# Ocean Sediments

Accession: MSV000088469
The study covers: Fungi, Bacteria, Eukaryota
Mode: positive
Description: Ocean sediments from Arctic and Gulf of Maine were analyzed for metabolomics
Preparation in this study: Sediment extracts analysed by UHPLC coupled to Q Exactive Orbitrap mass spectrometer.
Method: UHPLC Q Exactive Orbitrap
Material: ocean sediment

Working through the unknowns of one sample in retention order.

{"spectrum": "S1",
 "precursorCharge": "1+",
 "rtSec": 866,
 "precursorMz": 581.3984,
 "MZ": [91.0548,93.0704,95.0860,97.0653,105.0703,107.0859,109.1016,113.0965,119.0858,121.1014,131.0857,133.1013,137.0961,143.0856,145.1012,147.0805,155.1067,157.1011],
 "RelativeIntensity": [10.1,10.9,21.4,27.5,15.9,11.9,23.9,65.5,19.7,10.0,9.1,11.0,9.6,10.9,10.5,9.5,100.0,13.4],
 "assignment": ["C7H7+","C7H9+","C7H11+","C6H9O+","C8H9+","C8H11+","C8H13+","C7H13O+","C9H11+","C9H13+","C10H11+","C10H13+","C9H13O+","C11H11+","C11H13+","C10H11O+","C9H15O2+","C12H13+"]}
Annotation: Best ion formula, uncertain: C40H53O3+. This spectrum alone may not be enough to confirm it.

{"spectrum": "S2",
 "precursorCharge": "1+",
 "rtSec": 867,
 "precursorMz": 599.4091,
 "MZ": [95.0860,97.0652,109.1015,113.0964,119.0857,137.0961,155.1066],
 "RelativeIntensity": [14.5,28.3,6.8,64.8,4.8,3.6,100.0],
 "assignment": ["C7H11+","C6H9O+","C8H13+","C7H13O+","C9H11+","","C9H15O2+"]}
Annotation: Best ion formula, uncertain: C40H55O4+.

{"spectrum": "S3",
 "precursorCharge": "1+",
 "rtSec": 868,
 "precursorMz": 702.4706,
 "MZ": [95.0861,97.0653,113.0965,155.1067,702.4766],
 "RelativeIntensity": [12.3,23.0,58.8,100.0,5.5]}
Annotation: Ranked ion formulas (unconfirmed): C37H69NO9P+ (score 0.66, explains 95%). If C37H69NO9P+: assigned ions: 155.1067 C9H15O2+, 113.0965 C7H13O+, 97.0653 C6H9O+, 95.0861 C7H11+.

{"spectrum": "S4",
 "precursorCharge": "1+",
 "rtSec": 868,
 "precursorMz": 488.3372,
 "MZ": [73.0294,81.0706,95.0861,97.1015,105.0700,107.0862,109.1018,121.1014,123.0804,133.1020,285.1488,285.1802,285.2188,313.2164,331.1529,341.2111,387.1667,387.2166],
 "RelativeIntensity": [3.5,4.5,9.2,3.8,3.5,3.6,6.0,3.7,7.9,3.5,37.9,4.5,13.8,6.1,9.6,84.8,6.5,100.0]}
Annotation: Ranked ion formulas (unconfirmed): C29H46NO5+ (score 0.84, explains 77%). If C29H46NO5+: peaks explained: 387.2166 C23H31O5+, 341.2111 C22H29O3+, 313.2164 C21H29O2+, 285.1488 C18H21O3+, 123.0804 C8H11O+, 109.1018 C8H13+, 95.0861 C7H11+, 81.0706 C6H9+.

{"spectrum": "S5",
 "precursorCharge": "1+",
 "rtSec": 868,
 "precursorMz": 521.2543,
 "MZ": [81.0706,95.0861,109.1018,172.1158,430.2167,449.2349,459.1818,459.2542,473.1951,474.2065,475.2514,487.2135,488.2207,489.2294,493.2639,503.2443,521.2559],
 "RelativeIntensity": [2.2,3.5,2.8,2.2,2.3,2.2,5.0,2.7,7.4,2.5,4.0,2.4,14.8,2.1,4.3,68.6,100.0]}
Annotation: Neutral losses: H2O to 503.2443. Ranked ion formulas (unconfirmed): C32H33N4O3+ (score 0.56, explains 79%). Top candidate: [M+H]+ of C32H32N4O3. If C32H33N4O3+: assigned ions: 503.2443 C32H31N4O2+, 475.2514 C31H31N4O+, 459.1818 C29H23N4O2+, 109.1018 C8H13+, 95.0861 C7H11+.

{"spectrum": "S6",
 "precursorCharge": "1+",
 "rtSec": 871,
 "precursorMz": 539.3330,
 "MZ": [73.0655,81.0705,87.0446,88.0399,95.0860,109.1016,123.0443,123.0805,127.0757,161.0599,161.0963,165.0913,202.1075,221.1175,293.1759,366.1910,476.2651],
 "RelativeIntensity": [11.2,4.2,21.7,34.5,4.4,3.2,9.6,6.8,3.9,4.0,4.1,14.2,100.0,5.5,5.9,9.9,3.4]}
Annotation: Best ion formula, uncertain: C31H48NaO6+. A better scan would help confirm this. Some main peaks are unassigned, so the spectrum may be mixed.

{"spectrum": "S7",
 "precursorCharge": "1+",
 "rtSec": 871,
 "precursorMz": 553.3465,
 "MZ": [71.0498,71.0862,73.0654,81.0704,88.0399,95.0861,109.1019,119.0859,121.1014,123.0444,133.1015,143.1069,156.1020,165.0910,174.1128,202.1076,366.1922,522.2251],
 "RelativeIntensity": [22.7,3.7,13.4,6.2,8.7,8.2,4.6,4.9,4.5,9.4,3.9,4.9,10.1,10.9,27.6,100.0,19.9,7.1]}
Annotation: By mass alone: 174.1128 C8H16NO3+, 156.1020 C8H14NO2+, 123.0444 C7H7O2+, 95.0861 C7H11+, 88.0399 C3H6NO2+, 81.0704 C6H9+, 73.0654 C4H9O+.

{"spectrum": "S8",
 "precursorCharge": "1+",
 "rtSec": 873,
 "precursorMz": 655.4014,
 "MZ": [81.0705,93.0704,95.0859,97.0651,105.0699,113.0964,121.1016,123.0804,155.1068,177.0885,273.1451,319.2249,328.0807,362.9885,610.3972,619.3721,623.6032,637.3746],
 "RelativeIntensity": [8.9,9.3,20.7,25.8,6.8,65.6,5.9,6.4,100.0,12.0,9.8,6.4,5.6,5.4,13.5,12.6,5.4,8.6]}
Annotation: By mass alone: 155.1068 C9H15O2+, 123.0804 C8H11O+, 121.1016 C9H13+, 113.0964 C7H13O+, 105.0699 C8H9+, 97.0651 C6H9O+, 95.0859 C7H11+, 93.0704 C7H9+, 81.0705 C6H9+.

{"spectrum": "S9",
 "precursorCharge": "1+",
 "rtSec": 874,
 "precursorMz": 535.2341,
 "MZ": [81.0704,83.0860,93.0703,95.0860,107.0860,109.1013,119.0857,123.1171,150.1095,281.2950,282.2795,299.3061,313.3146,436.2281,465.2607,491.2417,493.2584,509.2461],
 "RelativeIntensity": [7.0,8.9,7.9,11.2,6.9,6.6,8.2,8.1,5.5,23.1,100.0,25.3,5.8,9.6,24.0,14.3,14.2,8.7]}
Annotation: By mass alone: 123.1171 C9H15+, 119.0857 C9H11+, 109.1013 C8H13+, 107.0860 C8H11+, 95.0860 C7H11+, 93.0703 C7H9+, 83.0860 C6H11+, 81.0704 C6H9+.

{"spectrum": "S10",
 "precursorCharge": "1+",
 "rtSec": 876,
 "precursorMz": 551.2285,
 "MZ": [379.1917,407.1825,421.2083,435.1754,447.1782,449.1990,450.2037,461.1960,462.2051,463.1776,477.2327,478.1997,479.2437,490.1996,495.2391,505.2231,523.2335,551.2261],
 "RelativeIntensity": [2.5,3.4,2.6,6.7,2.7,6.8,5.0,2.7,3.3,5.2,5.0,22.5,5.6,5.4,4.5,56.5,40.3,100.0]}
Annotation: Neutral losses: CH2O2 to 505.2231.

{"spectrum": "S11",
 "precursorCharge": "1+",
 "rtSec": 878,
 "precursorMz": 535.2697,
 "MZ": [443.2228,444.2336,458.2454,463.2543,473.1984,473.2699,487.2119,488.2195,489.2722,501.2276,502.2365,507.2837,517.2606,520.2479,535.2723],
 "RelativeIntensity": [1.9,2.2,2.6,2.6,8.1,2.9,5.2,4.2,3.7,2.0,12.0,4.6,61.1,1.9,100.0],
 "assignment": ["","","C28H32N3O3+","","C30H25N4O2+","C32H33N4+","","","","","C32H30N4O2+•","","C33H33N4O2+","","C33H35N4O3+ (precursor)"]}
Annotation: Best ion formula, uncertain: C33H35N4O3+.

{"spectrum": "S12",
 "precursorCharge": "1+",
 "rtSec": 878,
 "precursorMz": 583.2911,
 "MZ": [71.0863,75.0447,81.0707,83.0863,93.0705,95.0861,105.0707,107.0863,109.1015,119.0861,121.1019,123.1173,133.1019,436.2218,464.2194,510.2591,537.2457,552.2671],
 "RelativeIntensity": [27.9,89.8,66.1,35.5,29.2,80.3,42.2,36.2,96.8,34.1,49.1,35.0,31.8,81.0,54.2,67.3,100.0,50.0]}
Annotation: By mass alone: 133.1019 C10H13+, 123.1173 C9H15+, 121.1019 C9H13+, 119.0861 C9H11+, 109.1015 C8H13+, 95.0861 C7H11+, 93.0705 C7H9+, 75.0447 C3H7O2+.

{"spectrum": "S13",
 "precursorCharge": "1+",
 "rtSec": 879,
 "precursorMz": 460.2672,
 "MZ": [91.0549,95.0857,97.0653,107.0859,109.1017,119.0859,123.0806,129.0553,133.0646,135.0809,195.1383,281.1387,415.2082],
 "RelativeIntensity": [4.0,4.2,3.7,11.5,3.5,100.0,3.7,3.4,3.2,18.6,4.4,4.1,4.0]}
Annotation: By mass alone: 135.0809 C9H11O+, 119.0859 C9H11+, 107.0859 C8H11+. Ranked ion formulas (unconfirmed): C19H43NO9P+ (score 0.09, explains 86%); C24H39NNaO6+ (score 0.08, explains 83%). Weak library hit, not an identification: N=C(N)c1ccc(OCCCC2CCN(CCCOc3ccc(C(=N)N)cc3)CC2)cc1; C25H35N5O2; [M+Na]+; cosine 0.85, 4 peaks.

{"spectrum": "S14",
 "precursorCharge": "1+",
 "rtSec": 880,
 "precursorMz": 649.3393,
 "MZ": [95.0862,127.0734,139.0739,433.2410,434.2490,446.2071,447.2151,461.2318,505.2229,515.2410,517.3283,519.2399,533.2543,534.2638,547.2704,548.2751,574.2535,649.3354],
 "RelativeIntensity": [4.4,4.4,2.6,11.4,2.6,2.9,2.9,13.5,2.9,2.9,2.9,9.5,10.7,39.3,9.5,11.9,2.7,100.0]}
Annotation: By mass alone: 95.0862 C7H11+.

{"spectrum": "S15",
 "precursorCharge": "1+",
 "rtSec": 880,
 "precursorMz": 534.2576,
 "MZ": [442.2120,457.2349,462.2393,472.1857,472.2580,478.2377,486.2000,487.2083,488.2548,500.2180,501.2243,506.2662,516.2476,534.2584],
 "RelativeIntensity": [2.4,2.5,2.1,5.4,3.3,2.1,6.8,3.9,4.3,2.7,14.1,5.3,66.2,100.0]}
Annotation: Neutral losses: H2O to 516.2476. Ranked ion formulas (unconfirmed): C21H44NO12S+ (score 0.18, explains 75%); C28H37N3NaO6+ (score 0.13, explains 80%).

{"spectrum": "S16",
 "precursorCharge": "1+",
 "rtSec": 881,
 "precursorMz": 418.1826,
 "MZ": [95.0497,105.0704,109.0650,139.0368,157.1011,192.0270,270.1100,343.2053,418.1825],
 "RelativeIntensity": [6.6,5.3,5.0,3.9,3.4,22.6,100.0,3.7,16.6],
 "assignment": ["C6H7O+","C8H9+","C7H9O+","","","C7H7NNaO4+","C14H17NNaO3+","","C20H29NNaO7+ (precursor)"]}
Annotation: C20H29NNaO7+; most likely C20H29NO7 as [M+Na]+. No structure assigned.

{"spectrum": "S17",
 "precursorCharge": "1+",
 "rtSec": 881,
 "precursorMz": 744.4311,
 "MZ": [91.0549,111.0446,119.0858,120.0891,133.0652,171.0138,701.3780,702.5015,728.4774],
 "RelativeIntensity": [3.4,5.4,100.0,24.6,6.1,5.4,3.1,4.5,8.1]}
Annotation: By mass alone: 119.0858 C9H11+, 111.0446 C6H7O2+.

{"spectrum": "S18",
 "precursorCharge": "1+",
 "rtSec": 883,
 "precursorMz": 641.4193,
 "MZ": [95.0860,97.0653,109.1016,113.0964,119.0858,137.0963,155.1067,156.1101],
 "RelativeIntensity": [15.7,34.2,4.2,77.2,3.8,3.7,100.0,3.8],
 "assignment": ["C7H11+","C6H9O+","C8H13+","C7H13O+","","","C9H15O2+",""]}
Annotation: Best ion formula, uncertain: C42H57O5+.
Ranked candidates for C42H56O5 [M+H]+: Crassostreaxanthin A acetate, CC(=O)CC1CC(C)C(C)(CC(=O)C(C)=CC=CC(C)=CC=CC=C(C)C=CC=C(C)C#CC2=C(C)CC(OC(C)=O)CC2(C)C)O1 (0.58); none of these (0.42)

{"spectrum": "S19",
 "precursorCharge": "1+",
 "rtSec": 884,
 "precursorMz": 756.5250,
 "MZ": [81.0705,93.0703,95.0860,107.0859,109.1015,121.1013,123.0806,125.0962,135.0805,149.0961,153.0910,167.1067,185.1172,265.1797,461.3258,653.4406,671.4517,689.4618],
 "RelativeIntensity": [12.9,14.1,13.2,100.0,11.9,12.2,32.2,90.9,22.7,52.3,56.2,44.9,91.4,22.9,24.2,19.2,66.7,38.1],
 "assignment": ["C6H9+","C7H9+","C7H11+","C8H11+","C8H13+","C9H13+","C8H11O+","C8H13O+","C9H11O+","C10H13O+","C9H13O2+","C10H15O2+","C10H17O3+","C16H25O3+","C28H45O5+","C40H61O7+","C40H63O8+","C40H65O9+"]}
Annotation: C41H74NO11+; most likely C41H70O11 as [M+NH4]+. No structure assigned.
Ranked candidates for C41H70O11 [M+NH4]+: COC1CC(CC2CCC(C)C(C(C)C(=O)O)O2)OC2(OC(C)(C3CCC(C)(C4OC(C5OC(CO)(OC)C(C)CC5C)CC4C)O3)CC2C)C1C (0.08); COCC1(O)OC(C2CC(C)C(C3(C)CCC(C4(C)CC(C)C5(OC(CC6CCC(C)C(C(C)C(=O)O)O6)CC(OC)C5C)O4)O3)O2)C(C)CC1C (0.04); COC(=O)C(C)C1OC(CC2CC(OC)C(C)C3(O2)OC(C)(C2CCC(C)(C4OC(C5OC(O)(CO)C(C)CC5C)CC4C)O2)CC3C)CCC1C (in silico) (0.04); COC1CC(CC(O)CCC(C)C=C(C)C(=O)O)OC2(OC(C)(C3CCC(C)(C4OC(C5OC(OC)(OC)C(C)CC5C)CC4C)O3)CC2C)C1C (0.04); none of these (0.80)

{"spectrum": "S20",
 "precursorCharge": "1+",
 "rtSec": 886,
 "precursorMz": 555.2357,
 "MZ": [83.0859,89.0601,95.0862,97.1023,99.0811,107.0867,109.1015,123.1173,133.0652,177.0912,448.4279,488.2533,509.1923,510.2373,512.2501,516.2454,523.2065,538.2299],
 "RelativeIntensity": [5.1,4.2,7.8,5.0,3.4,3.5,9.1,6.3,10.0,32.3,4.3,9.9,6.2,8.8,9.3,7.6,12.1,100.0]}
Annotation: By mass alone: 123.1173 C9H15+, 109.1015 C8H13+, 95.0862 C7H11+, 83.0859 C6H11+.

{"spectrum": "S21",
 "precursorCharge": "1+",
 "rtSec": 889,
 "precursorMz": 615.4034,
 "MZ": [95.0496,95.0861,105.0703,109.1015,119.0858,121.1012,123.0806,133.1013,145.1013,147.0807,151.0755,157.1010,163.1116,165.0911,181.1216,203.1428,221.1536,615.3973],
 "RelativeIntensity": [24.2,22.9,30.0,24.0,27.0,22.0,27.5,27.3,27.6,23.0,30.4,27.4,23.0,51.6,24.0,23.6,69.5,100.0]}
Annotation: Ranked ion formulas (unconfirmed): C40H55O5+ (score 0.58, explains 91%). Top candidate: [M+H]+ of C40H54O5. If C40H55O5+: peaks explained: 221.1536 C14H21O2+, 203.1428 C14H19O+, 165.0911 C10H13O2+, 163.1116 C11H15O+, 157.1010 C12H13+, 151.0755 C9H11O2+, 147.0807 C10H11O+, 145.1013 C11H13+, 133.1013 C10H13+, 123.0806 C8H11O+, 121.1012 C9H13+, 119.0858 C9H11+, 109.1015 C8H13+, 105.0703 C8H9+, 95.0861 C7H11+, 95.0496 C6H7O+.

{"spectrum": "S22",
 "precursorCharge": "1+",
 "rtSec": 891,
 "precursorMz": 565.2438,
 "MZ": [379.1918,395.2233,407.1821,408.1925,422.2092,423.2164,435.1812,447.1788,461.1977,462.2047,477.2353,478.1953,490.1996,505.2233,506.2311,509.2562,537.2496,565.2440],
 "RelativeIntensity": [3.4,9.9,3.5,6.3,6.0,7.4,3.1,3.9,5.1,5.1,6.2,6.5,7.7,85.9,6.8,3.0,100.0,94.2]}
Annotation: Neutral losses: CO to 537.2496, C2H4O2 to 505.2233.

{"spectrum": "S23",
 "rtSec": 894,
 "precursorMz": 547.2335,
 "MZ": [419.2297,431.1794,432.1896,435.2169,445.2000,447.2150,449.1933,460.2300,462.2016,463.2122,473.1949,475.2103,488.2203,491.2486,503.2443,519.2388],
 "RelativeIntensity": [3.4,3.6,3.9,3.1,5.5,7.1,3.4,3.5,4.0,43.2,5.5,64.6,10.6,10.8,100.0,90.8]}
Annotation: Neutral losses: CO to 519.2388, CO2 to 503.2443.

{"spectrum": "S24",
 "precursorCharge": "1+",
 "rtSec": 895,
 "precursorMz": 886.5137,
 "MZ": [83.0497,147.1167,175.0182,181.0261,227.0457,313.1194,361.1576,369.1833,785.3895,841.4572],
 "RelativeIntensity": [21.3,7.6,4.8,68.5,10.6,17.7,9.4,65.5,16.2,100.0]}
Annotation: Neutral losses: C2H7N to 841.4572. By mass alone: 147.1167 C11H15+, 83.0497 C5H7O+.

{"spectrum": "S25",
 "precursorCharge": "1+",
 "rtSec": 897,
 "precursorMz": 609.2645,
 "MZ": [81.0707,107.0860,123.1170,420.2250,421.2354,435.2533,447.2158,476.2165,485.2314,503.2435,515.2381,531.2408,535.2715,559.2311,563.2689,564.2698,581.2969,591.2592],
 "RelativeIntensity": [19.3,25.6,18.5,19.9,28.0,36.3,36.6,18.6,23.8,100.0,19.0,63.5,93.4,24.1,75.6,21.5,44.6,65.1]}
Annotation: By mass alone: 123.1170 C9H15+, 107.0860 C8H11+.
